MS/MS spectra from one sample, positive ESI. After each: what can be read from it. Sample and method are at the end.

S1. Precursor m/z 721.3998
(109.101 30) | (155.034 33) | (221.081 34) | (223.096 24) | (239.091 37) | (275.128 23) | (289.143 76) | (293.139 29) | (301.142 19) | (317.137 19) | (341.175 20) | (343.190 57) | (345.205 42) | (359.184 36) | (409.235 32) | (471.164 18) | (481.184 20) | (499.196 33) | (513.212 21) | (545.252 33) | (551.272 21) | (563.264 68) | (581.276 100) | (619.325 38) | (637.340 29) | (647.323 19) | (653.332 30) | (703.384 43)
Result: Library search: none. No confident formula. Fragments with one fitting formula: 155.034 C7H7O4+, 109.101 C8H13+. tR 364 s.

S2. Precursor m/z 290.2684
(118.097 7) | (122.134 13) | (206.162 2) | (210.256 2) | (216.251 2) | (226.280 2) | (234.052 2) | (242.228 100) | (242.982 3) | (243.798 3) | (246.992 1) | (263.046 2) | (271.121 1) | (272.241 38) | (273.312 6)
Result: Best ion formula, uncertain: C16H36NO3+. A better scan would help confirm this. Much of the strong signal is not assigned to this ion. tR 366 s.

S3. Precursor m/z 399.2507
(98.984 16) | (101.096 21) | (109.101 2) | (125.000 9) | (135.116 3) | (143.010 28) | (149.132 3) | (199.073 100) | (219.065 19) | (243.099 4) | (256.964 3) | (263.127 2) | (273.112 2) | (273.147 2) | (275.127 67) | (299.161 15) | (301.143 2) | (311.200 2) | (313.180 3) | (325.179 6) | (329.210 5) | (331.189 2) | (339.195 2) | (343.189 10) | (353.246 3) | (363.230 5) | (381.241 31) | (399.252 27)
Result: Best ion formula, uncertain: C25H35O4+. tR 366 s.

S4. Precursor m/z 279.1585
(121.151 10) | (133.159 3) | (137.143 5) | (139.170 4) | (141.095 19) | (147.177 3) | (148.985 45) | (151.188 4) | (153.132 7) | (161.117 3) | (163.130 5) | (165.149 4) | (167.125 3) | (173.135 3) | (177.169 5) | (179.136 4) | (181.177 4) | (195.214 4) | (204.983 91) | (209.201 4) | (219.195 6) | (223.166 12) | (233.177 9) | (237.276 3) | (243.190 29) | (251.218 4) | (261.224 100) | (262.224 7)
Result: Best ion formula, uncertain: C16H23O4+. A better scan would help confirm this. Much of the strong signal is not assigned to this ion. tR 369 s.

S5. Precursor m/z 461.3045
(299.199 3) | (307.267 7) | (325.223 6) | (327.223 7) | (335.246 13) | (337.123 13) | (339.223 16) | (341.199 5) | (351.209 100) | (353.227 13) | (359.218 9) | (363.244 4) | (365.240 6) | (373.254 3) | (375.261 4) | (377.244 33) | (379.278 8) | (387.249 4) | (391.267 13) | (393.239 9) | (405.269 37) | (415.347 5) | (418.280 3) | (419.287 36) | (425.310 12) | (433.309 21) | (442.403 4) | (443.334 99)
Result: Best ion formula, uncertain: C31H41O3+. Possibly formed in the source. Much of the strong signal is not assigned to this ion. tR 370 s.

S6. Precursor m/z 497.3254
(307.254 4) | (313.148 2) | (327.285 2) | (343.229 2) | (353.241 1) | (357.194 1) | (373.215 1) | (377.343 3) | (383.346 2) | (395.284 6) | (399.247 1) | (401.268 6) [C25H37O4+] | (405.260 3) | (411.263 3) | (413.296 6) | (419.321 2) | (421.244 3) | (423.273 9) | (429.287 25) | (433.405 2) | (439.297 4) | (441.258 4) | (443.374 2) | (451.426 3) | (453.386 2) | (461.323 40) | (479.315 100) [C31H43O4+] | (480.329 2)
Result: The ion is C31H45O5+. A better scan would help confirm this. (p = 0.96). tR 371 s.

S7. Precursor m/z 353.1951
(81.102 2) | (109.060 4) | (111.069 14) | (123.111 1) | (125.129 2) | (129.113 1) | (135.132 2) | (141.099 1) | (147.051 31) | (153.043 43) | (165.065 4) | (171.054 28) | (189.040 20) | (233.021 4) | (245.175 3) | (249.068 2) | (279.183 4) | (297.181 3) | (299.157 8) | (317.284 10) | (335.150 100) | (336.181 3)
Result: The ion is C19H29O6+. A better scan would help confirm this. Much of the strong signal is not assigned to this ion. tR 373 s.

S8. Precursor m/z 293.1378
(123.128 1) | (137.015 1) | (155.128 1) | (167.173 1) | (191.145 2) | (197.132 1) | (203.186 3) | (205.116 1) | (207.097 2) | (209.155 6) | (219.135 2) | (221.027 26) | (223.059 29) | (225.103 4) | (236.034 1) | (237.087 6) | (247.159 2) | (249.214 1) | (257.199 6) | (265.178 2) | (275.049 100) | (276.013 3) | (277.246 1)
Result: The ion is C16H21O5+. A better scan would help confirm this. Much of the strong signal is not assigned to this ion. tR 373 s.

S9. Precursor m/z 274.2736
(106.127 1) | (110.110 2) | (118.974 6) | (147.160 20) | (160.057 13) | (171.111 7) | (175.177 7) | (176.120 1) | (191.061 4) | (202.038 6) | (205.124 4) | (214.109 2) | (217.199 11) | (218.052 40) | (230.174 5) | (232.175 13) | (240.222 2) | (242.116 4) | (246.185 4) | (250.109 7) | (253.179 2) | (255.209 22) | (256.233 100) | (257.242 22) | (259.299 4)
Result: Best ion formula, uncertain: C16H36NO2+. Much of the strong signal is not assigned to this ion. tR 377 s.

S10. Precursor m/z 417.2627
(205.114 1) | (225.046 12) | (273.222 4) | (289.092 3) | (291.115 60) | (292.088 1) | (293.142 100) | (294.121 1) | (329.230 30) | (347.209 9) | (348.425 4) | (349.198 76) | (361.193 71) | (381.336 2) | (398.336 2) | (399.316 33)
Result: The ion is C25H37O5+. A better scan would help confirm this. Much of the strong signal is not assigned to this ion. tR 379 s.

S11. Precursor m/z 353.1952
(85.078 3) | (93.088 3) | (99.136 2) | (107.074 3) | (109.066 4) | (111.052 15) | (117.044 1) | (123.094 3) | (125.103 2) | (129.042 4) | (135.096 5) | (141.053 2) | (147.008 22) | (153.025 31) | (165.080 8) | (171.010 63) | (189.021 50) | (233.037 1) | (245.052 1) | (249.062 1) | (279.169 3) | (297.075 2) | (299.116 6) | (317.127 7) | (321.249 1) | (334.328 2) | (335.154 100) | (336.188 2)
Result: The ion is C19H29O6+. A better scan would help confirm this. Much of the strong signal is not assigned to this ion. tR 382 s.

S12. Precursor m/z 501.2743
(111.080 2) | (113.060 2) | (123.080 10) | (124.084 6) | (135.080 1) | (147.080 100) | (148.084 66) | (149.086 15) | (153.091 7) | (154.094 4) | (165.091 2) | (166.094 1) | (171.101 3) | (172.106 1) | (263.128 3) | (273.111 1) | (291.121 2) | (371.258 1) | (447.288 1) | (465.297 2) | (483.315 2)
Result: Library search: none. No confident formula. Fragments with one fitting formula: 153.091 C9H13O2+, 123.080 C8H11O+. tR 383 s.

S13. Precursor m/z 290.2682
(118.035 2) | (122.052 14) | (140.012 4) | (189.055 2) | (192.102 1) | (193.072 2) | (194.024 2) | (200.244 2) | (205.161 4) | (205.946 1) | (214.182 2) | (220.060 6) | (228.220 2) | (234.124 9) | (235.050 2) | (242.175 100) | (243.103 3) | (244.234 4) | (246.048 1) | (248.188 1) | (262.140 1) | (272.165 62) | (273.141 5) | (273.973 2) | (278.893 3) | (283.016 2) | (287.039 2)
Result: Best ion formula, uncertain: C16H36NO3+. Much of the strong signal is not assigned to this ion. tR 385 s.

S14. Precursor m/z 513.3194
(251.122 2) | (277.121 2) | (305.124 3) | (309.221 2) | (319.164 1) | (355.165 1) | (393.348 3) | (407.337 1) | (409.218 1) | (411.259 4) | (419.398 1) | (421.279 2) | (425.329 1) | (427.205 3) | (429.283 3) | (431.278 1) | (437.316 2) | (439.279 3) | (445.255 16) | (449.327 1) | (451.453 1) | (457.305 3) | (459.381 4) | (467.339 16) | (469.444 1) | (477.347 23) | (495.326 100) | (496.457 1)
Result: The ion is C31H45O6+. A better scan would help confirm this. Much of the strong signal is not assigned to this ion. tR 385 s.

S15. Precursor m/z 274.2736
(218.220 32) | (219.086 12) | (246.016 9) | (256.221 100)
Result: The ion is C16H36NO2+. Much of the strong signal is not assigned to this ion. tR 386 s.

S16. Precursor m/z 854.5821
(117.091 5) [C6H13O2+] | (121.064 18) [C8H9O+] | (121.101 2) | (131.070 10) [C6H11O3+] | (133.086 100) [C6H13O3+] | (135.080 3) | (147.080 17) [C10H11O+] | (149.096 10) [C10H13O+] | (163.111 5) [C11H15O+] | (165.091 14) [C10H13O2+] | (167.106 2) | (173.096 2) | (175.096 6) [C8H15O4+] | (177.112 14) [C8H17O4+] | (184.074 2) | (191.106 6) [C12H15O2+] | (193.121 5) [C12H17O2+] | (207.139 1) | (209.116 3) | (221.140 2) | (245.189 2) | (247.205 76) [C17H27O+] | (261.220 3) | (273.220 8) [C19H29O+] | (289.253 5) [C20H33O+] | (291.231 67) [C19H31O2+] | (317.248 2) | (335.255 2)
Result: [M+NH4]+ of C43H80O15; a weak lead is CCCCCCCCCc1ccc(OCCOCCOCCOCCOCCOCCOCCOCCOCCOCCOCCOCCOCCOCCO)cc1 or something close to it. (p = 0.52). tR 387 s.
Ranked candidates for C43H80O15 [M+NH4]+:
  23% CCCCCCCCCc1ccc(OCCOCCOCCOCCOCCOCCOCCOCCOCCOCCOCCOCCOCCOCCO)cc1
  4% CCC(C)CCC(CC)c1ccc(OCCOCCOCCOCCOCCOCCOCCOCCOCCOCCOCCOCCOCCOCCO)cc1
  3% CCCCCCC(C)(C)c1ccc(OCCOCCOCCOCCOCCOCCOCCOCCOCCOCCOCCOCCOCCOCCO)cc1
  70% something else

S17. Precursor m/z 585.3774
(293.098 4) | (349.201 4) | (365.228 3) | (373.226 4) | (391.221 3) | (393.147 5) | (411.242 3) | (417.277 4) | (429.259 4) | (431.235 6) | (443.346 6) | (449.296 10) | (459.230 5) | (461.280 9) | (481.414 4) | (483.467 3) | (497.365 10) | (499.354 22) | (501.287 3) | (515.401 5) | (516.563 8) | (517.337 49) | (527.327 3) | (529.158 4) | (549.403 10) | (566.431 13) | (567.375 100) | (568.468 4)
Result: The ion is C35H53O7+. A better scan would help confirm this. tR 388 s.

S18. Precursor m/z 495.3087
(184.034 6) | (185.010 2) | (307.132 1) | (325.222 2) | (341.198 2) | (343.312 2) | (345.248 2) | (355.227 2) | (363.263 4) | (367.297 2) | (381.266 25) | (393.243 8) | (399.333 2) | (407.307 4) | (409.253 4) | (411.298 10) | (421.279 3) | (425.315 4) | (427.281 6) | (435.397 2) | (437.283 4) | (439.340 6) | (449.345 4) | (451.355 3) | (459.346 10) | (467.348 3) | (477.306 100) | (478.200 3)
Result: The ion is C31H43O5+. This ion alone may not settle the call. Much of the strong signal is not assigned to this ion. tR 389 s.

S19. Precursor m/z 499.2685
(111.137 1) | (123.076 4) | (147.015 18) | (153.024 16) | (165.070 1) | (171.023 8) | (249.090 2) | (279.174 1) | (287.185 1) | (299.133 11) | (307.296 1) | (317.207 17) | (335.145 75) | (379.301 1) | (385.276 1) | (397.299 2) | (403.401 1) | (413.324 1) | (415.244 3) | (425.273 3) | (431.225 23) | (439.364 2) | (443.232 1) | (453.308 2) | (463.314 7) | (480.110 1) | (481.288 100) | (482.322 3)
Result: Best ion formula, uncertain: C29H39O7+. A better scan would help confirm this. Much of the strong signal is not assigned to this ion. tR 390 s.

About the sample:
Source given for the study: soil microbial community
MS platform: LTQ Orbitrap Velos Pro
This injection: time: 10 min after wet-up; method: LC-MS/MS positive mode, reversed-phase lipidomics; material: arid grassland soil; treatment: rewetting with water to 19% gravimetric water
Data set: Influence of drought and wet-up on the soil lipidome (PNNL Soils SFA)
